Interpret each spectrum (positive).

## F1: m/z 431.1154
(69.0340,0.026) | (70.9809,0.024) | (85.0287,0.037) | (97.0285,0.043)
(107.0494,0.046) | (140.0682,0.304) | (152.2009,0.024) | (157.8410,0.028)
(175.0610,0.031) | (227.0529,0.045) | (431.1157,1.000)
Small ions: 107.0494 C7H7O+, 85.0287 C4H5O2+, 69.0340 C4H5O+. tR 33 s.

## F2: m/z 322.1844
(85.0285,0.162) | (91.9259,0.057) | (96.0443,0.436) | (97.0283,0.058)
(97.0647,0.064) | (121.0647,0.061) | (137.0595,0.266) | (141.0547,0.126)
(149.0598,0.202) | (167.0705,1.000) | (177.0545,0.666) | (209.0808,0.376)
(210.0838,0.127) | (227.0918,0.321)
Best ion formula, uncertain: C14H28NO7+. tR 35 s.
Fragment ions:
  85.0285 C4H5O2+
  97.0283 C5H5O2+
  97.0647 C6H9O+
  121.0647 C8H9O+
  137.0595 C8H9O2+
  141.0547 C7H9O3+
  149.0598 C9H9O2+
  167.0705 C9H11O3+
  177.0545 C10H9O3+
  209.0808 C11H13O4+
  227.0918 C11H15O5+ loss of C3H13NO2

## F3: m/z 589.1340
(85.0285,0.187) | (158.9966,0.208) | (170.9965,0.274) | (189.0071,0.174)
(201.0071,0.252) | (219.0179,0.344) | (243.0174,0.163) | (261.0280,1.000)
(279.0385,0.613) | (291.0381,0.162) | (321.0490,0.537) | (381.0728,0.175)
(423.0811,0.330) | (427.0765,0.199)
Small ions: 85.0285 C4H5O2+. tR 17 s.

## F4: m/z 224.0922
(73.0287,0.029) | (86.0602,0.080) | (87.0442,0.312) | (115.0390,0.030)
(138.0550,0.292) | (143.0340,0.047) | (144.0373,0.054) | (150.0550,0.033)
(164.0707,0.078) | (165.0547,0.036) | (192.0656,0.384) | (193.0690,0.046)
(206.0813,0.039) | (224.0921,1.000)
The ion is C11H14NO4+. This scan alone may not settle the call. tR 23 s.
Fragment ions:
  73.0287 C3H5O2+
  86.0602 C4H8NO+
  87.0442 C4H7O2+
  115.0390 C5H7O3+
  138.0550 C7H8NO2+ loss of C4H6O2
  143.0340 C6H7O4+ loss of C5H7N
  150.0550 C8H8NO2+ loss of C3H6O2
  164.0707 C9H10NO2+ loss of C2H4O2
  165.0547 C9H9O3+ loss of C2H5NO
  192.0656 C10H10NO3+ loss of CH4O
  206.0813 C11H12NO3+ loss of H2O
  224.0921 precursor

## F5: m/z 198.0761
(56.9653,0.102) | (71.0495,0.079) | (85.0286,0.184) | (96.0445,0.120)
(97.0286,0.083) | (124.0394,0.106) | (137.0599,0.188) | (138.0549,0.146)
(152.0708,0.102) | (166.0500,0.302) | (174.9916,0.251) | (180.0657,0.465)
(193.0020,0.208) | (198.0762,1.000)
Mass differences fit H2O to 180.0657, CH4O to 166.0500, CH2O2 to 152.0708, C2H4O2 to 138.0549. Small ions: 152.0708 C8H10NO2+, 97.0286 C5H5O2+, 85.0286 C4H5O2+, 71.0495 C4H7O+. tR 22 s.

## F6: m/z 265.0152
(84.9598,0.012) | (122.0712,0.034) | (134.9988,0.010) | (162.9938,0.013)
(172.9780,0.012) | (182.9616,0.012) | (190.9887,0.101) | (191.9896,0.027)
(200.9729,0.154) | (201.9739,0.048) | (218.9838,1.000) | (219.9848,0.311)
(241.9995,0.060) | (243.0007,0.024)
Reads as metal adduct ion. tR 14 s.

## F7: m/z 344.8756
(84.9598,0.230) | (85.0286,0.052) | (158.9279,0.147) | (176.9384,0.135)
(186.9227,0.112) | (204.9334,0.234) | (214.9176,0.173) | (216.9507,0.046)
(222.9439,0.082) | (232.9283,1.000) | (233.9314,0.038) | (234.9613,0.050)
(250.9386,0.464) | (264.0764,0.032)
Reads as inorganic or metal-containing ion. tR 14 s.

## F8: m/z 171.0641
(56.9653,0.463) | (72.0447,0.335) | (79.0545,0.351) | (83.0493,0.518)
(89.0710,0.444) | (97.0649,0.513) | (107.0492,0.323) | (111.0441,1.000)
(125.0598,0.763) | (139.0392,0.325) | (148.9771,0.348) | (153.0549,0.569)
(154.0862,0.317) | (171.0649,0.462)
Mass differences fit H2O to 153.0549, CH2O2 to 125.0598, C2H4O2 to 111.0441, C2H2O3 to 97.0649. Small ions: 153.0549 C8H9O3+, 139.0392 C7H7O3+, 89.0710 C3H9N2O+, 83.0493 C5H7O+, 79.0545 C6H7+. tR 29 s.

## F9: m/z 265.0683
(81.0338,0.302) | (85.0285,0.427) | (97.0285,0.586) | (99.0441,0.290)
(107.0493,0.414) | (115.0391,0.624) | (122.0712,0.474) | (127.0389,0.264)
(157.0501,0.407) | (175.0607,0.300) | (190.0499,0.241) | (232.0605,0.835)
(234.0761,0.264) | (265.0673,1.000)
Best ion formula, uncertain: C11H14NaO6+. Another ion of the same compound would help confirm this. tR 34 s.
Fragment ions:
  81.0338 C5H5O+
  85.0285 C4H5O2+
  97.0285 C5H5O2+
  99.0441 C5H7O2+
  107.0493 C7H7O+
  115.0391 C5H7O3+
  127.0389 C6H7O3+
  157.0501 C7H9O4+
  175.0607 C7H11O5+ loss of C4H3NaO
  265.0673 precursor

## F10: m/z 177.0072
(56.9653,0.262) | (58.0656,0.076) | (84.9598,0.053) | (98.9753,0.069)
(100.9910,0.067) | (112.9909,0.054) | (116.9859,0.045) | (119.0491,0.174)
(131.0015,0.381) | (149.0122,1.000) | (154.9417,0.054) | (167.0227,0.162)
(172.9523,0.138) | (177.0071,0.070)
Reads as calcium adduct ion (CaC4H9O5+). tR 16 s.

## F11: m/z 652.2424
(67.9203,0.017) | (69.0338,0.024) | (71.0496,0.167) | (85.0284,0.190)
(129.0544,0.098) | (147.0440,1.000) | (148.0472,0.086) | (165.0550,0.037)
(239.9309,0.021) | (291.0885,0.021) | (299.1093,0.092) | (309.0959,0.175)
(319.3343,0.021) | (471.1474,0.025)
Likely formula C27H38O17 ([M+NH4]+, ion C27H42NO17+). tR 36 s.
Fragment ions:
  71.0496 C4H7O+
  85.0284 C4H5O2+
  129.0544 C6H9O3+
  147.0440 C9H7O2+
  309.0959 C15H17O7+

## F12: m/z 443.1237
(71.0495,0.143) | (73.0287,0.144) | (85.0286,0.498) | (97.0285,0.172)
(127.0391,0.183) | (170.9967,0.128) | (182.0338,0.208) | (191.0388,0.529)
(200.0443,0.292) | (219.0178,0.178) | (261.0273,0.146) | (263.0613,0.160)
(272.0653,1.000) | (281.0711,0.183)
Reads as metal adduct ion. tR 19 s.

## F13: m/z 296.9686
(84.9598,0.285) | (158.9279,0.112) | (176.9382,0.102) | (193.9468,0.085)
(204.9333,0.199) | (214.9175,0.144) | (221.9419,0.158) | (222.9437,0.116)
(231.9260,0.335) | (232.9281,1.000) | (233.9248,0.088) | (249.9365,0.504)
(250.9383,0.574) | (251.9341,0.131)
Reads as inorganic or metal-containing ion. tR 14 s.

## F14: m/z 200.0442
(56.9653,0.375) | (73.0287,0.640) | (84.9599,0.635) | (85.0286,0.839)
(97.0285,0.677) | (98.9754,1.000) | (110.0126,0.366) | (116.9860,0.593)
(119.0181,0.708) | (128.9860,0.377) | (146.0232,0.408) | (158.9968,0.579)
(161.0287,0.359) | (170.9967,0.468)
Not annotated. tR 17 s.

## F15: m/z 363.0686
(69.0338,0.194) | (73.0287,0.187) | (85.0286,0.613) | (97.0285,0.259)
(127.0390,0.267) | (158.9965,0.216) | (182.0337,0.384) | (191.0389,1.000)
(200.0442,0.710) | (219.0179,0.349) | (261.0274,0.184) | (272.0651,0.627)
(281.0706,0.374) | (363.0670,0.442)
Small ions: 85.0286 C4H5O2+, 73.0287 C3H5O2+, 69.0338 C4H5O+. tR 17 s.

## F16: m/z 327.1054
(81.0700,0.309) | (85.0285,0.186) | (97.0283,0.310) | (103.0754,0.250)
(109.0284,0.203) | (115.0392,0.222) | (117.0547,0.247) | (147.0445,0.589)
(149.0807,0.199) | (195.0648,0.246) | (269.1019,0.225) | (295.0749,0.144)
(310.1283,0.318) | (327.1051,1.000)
Mass differences fit C5H8O4 to 195.0648. Small ions: 117.0547 C5H9O3+, 115.0392 C5H7O3+, 85.0285 C4H5O2+, 81.0700 C6H9+. tR 34 s.

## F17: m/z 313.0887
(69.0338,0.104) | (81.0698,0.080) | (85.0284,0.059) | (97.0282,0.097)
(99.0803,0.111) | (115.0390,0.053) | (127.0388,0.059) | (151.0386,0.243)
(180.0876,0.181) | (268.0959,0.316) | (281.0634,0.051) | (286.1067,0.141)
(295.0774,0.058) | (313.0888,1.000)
Best ion formula, uncertain: C12H18NaO8+. tR 37 s.
Fragment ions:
  69.0338 C4H5O+
  81.0698 C6H9+
  85.0284 C4H5O2+
  97.0282 C5H5O2+
  99.0803 C6H11O+
  115.0390 C5H7O3+
  127.0388 C6H7O3+
  151.0386 C8H7O3+
  281.0634 C11H14NaO7+ loss of CH4O
  295.0774 C12H16NaO7+ loss of H2O
  313.0888 precursor

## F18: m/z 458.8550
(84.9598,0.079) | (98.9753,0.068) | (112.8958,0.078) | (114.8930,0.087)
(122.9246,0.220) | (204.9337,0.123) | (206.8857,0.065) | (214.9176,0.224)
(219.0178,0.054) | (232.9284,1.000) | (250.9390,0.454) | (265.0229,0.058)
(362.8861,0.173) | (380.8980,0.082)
Reads as inorganic or metal-containing ion. tR 15 s.

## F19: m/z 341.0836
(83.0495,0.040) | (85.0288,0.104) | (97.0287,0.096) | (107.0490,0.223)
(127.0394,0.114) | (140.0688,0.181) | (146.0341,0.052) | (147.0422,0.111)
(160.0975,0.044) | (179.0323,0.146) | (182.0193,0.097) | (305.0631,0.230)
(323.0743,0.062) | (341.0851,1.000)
Likely formula C13H18O9 ([M+Na]+, ion C13H18NaO9+). tR 37 s.
Fragment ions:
  83.0495 C5H7O+
  85.0288 C4H5O2+
  97.0287 C5H5O2+
  107.0490 C7H7O+
  127.0394 C6H7O3+
  146.0341 C7H7NaO2+•
  147.0422 C7H8NaO2+
  179.0323 C7H8NaO4+
  323.0743 C13H16NaO8+ loss of H2O
  341.0851 precursor

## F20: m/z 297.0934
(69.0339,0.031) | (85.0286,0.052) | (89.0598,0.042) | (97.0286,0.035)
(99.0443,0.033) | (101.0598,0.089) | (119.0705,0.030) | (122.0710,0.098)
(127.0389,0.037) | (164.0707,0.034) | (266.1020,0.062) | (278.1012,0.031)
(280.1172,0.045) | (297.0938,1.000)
Small ions: 119.0705 C5H11O3+, 99.0443 C5H7O2+, 97.0286 C5H5O2+, 89.0598 C4H9O2+, 85.0286 C4H5O2+, 69.0339 C4H5O+. Possible markers: 89.0598 (polyethylene glycol unit). tR 27 s.

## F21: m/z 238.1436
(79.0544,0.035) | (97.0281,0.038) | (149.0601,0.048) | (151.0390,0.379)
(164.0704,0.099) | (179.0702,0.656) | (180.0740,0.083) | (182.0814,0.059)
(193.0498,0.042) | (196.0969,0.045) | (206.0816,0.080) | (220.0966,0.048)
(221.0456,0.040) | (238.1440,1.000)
Mass differences fit C3H9N to 179.0702. Small ions: 79.0544 C6H7+. Candidate ion formulas, none certain: C13H20NO3+ (70% of fragment height). tR 36 s.

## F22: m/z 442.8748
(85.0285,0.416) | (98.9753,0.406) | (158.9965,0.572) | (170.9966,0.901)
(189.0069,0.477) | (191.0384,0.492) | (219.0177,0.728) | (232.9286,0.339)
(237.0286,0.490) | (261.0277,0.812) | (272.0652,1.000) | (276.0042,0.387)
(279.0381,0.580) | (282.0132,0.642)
Small ions: 85.0285 C4H5O2+. tR 16 s.

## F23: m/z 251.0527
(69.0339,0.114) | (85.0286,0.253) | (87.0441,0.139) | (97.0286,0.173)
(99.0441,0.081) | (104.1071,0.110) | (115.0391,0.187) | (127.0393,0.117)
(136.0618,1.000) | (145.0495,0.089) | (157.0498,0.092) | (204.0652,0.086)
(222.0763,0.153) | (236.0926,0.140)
Small ions: 127.0393 C6H7O3+, 115.0391 C5H7O3+, 97.0286 C5H5O2+, 87.0441 C4H7O2+, 85.0286 C4H5O2+, 69.0339 C4H5O+. tR 30 s.

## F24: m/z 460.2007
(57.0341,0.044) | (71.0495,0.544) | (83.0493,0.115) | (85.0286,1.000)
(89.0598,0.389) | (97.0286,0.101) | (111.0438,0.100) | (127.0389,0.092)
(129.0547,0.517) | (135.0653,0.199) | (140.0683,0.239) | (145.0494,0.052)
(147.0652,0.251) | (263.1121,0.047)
Best ion formula, uncertain: C17H34NO13+. tR 30 s.
Structure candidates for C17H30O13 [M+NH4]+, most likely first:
  CC1OC(O)C(O)C(OC2OC(C)C(O)C(OC3OC(CO)C(O)C3O)C2O)C1O: 5%
  CC1OC(OC2C(O)COC(O)C2OC2OC(C)C(O)C(O)C2O)C(O)C(O)C1O: 5%
  other: 90%
Fragment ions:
  57.0341 C3H5O+
  71.0495 C4H7O+
  83.0493 C5H7O+
  85.0286 C4H5O2+
  89.0598 C4H9O2+
  97.0286 C5H5O2+
  111.0438 C6H7O2+
  127.0389 C6H7O3+
  129.0547 C6H9O3+
  135.0653 C5H11O4+
  145.0494 C6H9O4+
  147.0652 C6H11O4+
  263.1121 C11H19O7+

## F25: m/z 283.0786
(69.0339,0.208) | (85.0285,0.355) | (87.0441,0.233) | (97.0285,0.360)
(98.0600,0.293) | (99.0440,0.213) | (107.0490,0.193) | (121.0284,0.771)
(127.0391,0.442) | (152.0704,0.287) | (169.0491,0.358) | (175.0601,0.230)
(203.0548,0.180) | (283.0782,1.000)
Best ion formula, uncertain: C11H16NaO7+. Another ion of the same compound would help confirm this. tR 35 s.
Fragment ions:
  69.0339 C4H5O+
  85.0285 C4H5O2+
  87.0441 C4H7O2+
  97.0285 C5H5O2+
  99.0440 C5H7O2+
  107.0490 C7H7O+
  121.0284 C7H5O2+
  127.0391 C6H7O3+
  169.0491 C8H9O4+
  175.0601 C7H11O5+
  203.0548 C8H11O6+ loss of C3H5NaO
  283.0782 precursor

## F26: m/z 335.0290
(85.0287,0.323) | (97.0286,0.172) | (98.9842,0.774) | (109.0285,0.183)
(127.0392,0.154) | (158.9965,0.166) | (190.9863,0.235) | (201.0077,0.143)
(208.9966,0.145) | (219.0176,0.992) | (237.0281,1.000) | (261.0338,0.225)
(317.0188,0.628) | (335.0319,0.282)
Mass differences fit H2O to 317.0188, C6H8O6 to 158.9965. Small ions: 127.0392 C6H7O3+, 97.0286 C5H5O2+, 85.0287 C4H5O2+. tR 20 s.

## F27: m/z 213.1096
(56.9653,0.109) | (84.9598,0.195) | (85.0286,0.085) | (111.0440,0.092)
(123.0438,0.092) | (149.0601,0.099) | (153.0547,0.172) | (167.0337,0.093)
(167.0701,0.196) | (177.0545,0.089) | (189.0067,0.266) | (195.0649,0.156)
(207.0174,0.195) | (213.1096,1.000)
No annotation. tR 37 s.

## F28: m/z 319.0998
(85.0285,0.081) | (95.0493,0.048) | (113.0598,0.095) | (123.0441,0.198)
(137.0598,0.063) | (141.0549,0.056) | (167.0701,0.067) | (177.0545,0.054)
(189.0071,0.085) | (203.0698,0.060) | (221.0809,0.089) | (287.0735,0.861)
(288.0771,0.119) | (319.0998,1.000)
Likely formula C11H20O9 ([M+Na]+, ion C11H20NaO9+). Another ion of the same compound would help confirm this. tR 28 s.
Fragment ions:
  85.0285 C4H5O2+
  95.0493 C6H7O+
  113.0598 C6H9O2+
  123.0441 C7H7O2+
  137.0598 C8H9O2+
  141.0549 C7H9O3+
  167.0701 C9H11O3+
  177.0545 C10H9O3+
  287.0735 C10H16NaO8+ loss of CH4O
  319.0998 precursor

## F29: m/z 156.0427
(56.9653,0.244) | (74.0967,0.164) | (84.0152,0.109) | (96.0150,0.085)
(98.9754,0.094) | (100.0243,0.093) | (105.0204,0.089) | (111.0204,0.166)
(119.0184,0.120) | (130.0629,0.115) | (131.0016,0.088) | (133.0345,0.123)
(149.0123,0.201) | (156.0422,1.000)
Mass differences fit CH3NO to 111.0204. tR 18 s.

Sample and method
Species: Mus musculus
Instrument: Q Exactive
Study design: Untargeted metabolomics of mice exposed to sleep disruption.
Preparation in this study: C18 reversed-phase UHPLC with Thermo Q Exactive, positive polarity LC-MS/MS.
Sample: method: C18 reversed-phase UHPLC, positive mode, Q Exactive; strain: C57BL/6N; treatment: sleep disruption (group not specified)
Title: ONR MouseStudy
MassIVE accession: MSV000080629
